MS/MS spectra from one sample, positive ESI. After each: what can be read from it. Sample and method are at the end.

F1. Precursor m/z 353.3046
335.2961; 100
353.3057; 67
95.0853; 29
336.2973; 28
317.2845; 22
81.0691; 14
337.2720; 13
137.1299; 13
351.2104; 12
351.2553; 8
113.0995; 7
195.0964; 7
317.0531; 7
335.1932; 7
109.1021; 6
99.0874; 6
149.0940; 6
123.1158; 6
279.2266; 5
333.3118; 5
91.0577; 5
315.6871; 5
Ion C22H41O3+, likely [M+H]+ of C22H40O3; structure open. RT 6.3 min.

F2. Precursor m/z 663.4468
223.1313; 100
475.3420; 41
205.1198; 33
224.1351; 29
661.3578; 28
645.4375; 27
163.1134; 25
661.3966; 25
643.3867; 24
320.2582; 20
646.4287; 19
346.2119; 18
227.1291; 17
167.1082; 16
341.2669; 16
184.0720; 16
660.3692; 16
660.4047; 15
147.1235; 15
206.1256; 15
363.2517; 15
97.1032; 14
Mass differences fit H2O to 645.4375. By mass alone: 147.1235 C5H15N4O+. RT 6.1 min.

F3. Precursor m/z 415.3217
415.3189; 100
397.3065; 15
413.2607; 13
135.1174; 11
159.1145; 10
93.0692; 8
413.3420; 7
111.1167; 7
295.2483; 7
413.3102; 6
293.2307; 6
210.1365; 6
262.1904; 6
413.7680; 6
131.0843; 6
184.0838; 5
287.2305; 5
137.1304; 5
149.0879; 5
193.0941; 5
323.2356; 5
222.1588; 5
Ion formula C27H43O3+; adduct and structure open. This scan alone may not settle the call. RT 6.1 min.

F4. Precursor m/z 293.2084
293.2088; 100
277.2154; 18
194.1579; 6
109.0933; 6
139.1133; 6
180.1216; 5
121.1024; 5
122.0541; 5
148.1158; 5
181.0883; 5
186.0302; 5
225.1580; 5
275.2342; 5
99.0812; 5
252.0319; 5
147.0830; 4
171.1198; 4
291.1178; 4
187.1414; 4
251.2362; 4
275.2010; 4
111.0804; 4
By mass alone: 111.0804 C7H11O+. RT 6.1 min.

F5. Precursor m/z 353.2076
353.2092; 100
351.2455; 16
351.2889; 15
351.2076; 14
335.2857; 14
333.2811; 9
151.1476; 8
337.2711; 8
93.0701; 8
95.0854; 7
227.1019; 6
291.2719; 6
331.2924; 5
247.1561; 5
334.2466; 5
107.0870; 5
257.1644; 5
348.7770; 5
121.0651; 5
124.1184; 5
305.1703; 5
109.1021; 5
By mass alone: 151.1476 C11H19+, 121.0651 C8H9O+, 95.0854 C7H11+, 93.0701 C7H9+. RT 6.0 min.

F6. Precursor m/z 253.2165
225.2217; 100 (C15H29O+ (loss of CO))
131.0849; 21 (C10H11+)
233.1449; 12
183.1791; 12
226.2231; 12
85.1024; 12
95.0853; 11 (C7H11+)
222.1225; 11
225.0783; 10
216.1264; 10
178.0836; 9
229.0711; 8
238.0943; 8
97.0571; 8
151.0721; 8
201.1202; 8
185.1406; 7
209.1328; 7
135.1161; 7 (C10H15+)
153.1209; 7
225.1910; 7
147.0745; 6
Tentative composition C16H29O2+. RT 6.3 min.
Possible structures for C16H28O2 [M+H]+ (probability): 7% Cioteronel, CCC(CCCCC1CCC2CC(=O)CC12)OC; 6% O=C1CCCCC=CCCCCCCCCCO1; 87% something else

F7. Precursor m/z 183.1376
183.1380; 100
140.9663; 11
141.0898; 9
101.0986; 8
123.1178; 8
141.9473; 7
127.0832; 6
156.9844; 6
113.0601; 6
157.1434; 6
Tentative composition C11H19O2+. RT 6.2 min.

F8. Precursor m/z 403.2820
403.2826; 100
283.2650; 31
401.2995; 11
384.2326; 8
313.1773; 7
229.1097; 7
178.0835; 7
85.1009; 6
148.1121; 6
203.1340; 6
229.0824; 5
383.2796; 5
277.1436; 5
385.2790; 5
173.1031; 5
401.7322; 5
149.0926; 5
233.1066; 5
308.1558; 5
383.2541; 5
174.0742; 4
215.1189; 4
By mass alone: 148.1121 C10H14N+, 85.1009 C6H13+. RT 6.1 min.
